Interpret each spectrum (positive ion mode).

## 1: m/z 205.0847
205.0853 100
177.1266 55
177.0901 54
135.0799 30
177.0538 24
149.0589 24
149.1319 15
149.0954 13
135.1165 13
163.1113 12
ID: Unknown. RT 8.8 min.

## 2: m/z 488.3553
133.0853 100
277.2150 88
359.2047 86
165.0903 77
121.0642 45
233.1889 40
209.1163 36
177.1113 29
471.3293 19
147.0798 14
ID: Unknown. RT 9.0 min.

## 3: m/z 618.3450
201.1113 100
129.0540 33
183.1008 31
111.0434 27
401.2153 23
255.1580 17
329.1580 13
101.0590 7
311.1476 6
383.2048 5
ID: Not annotated. RT 9.1 min.

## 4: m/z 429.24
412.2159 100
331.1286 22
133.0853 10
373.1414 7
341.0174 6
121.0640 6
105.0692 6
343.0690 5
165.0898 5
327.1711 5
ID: Small ions: 105.0692 C8H9+. RT 9.3 min.

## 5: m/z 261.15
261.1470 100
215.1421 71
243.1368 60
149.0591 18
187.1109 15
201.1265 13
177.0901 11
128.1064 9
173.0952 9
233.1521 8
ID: Probably not a sample metabolite as such: calcium adduct ion, CaC13H23N3+. Confidence 0.59. RT 9.4 min.

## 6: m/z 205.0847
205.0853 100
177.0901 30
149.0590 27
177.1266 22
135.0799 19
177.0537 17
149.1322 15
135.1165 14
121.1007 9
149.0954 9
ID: Small ions: 121.1007 C9H13+. RT 9.9 min.

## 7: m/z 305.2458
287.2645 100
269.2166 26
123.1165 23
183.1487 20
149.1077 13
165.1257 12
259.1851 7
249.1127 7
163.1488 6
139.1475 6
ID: Small ions: 139.1475 C10H19+, 123.1165 C9H15+. RT 9.9 min.

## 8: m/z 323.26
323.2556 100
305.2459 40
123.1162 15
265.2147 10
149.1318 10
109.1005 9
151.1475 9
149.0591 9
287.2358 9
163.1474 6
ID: Small ions: 123.1162 C9H15+, 109.1005 C8H13+. RT 10.0 min.

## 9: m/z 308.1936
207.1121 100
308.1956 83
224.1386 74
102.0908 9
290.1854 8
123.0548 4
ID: Not annotated. RT 10.0 min.

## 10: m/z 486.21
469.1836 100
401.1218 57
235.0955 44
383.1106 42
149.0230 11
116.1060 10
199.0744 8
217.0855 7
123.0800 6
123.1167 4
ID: No annotation. RT 10.0 min.

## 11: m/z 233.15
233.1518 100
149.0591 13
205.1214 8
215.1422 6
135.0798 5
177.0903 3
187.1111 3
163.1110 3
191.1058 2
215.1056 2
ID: Unassigned. RT 10.1 min.

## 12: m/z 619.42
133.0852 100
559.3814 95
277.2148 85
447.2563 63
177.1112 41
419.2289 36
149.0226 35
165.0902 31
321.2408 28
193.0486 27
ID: No annotation. RT 10.2 min.

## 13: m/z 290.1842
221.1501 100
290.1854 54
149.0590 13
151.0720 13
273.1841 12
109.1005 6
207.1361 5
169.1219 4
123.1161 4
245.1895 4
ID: Small ions: 109.1005 C8H13+. RT 10.4 min.

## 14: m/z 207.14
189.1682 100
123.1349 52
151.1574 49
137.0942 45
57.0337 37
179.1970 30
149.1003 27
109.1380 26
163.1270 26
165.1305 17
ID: Small ions: 57.0337 C3H5O+. RT 10.6 min.

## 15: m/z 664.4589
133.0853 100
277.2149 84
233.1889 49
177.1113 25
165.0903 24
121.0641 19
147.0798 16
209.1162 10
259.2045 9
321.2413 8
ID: No annotation. RT 10.6 min.

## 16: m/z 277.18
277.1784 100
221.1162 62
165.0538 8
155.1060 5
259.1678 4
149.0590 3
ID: Unknown. RT 10.6 min.

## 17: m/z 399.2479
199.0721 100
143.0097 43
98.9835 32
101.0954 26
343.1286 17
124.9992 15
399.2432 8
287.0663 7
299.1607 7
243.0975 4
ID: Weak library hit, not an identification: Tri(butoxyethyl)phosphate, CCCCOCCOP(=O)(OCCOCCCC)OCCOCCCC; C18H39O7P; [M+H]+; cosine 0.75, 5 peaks. RT 10.6 min.

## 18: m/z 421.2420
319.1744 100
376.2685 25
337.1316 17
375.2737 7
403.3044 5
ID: Not annotated. RT 10.7 min.

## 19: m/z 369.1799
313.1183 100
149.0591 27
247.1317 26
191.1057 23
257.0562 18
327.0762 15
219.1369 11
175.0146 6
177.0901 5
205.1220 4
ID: No annotation. RT 10.7 min.

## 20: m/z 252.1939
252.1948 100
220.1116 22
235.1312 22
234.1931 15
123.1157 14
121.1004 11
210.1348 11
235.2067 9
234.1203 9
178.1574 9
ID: Small ions: 123.1157 C9H15+, 121.1004 C9H13+. RT 10.9 min.

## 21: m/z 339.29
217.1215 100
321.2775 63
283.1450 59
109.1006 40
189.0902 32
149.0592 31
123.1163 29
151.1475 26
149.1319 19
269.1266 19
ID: Small ions: 151.1475 C11H19+, 149.1319 C11H17+, 123.1163 C9H15+, 109.1006 C8H13+. RT 10.9 min.

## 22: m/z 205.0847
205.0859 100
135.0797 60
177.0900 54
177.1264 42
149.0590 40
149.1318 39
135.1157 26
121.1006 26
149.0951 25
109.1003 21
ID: Small ions: 121.1006 C9H13+. RT 11.0 min.

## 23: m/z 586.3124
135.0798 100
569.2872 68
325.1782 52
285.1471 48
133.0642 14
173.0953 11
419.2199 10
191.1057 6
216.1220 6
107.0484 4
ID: No annotation. RT 11.0 min.

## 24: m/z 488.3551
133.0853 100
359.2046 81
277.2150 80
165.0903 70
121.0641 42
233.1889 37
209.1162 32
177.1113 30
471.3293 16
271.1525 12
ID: No annotation. RT 11.1 min.

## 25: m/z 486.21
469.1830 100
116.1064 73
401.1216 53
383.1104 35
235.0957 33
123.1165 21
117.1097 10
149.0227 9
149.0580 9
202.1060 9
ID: Small ions: 123.1165 C9H15+. RT 11.2 min.

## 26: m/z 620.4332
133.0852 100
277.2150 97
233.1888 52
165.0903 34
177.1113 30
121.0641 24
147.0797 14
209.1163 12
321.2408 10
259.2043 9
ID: No confident match or formula. RT 11.3 min.

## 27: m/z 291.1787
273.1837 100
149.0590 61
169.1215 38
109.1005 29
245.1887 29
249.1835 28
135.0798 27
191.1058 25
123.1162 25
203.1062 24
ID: Small ions: 123.1162 C9H15+, 109.1005 C8H13+. RT 11.4 min.

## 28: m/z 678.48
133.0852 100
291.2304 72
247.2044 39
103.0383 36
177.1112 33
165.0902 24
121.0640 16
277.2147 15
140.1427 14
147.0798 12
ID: Small ions: 140.1427 C9H18N+, 103.0383 C4H7O3+. RT 11.6 min.

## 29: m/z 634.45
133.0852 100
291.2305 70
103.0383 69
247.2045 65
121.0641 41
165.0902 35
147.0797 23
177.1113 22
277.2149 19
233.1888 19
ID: Small ions: 103.0383 C4H7O3+. RT 11.6 min.

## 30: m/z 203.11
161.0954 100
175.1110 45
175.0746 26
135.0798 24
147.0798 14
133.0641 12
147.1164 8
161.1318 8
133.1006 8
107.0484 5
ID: No annotation. RT 11.8 min.

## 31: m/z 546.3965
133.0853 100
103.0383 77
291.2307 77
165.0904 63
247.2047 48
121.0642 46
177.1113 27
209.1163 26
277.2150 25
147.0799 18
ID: Small ions: 103.0383 C4H7O3+. RT 12.2 min.

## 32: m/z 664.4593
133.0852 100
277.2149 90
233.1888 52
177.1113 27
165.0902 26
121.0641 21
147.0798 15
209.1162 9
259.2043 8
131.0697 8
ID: Unassigned. RT 12.2 min.

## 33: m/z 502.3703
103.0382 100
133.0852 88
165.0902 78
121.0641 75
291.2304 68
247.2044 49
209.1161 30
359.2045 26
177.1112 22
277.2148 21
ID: Small ions: 103.0382 C4H7O3+. RT 12.5 min.

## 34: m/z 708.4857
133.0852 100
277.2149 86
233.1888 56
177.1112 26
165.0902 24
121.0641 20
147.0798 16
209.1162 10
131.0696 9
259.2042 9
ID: No confident match or formula. RT 12.6 min.

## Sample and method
Sample origin: Homo sapiens
Mass spectrometer: LTQ Orbitrap Velos
Treatment: icMERS-CoV infection
Time: 48 h
Extract: MPLEx chloroform phase (lipids)
Method: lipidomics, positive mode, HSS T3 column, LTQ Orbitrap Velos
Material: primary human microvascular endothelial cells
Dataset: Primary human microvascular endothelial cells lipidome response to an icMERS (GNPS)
Keywords: omics, lipidomics, MERS-CoV
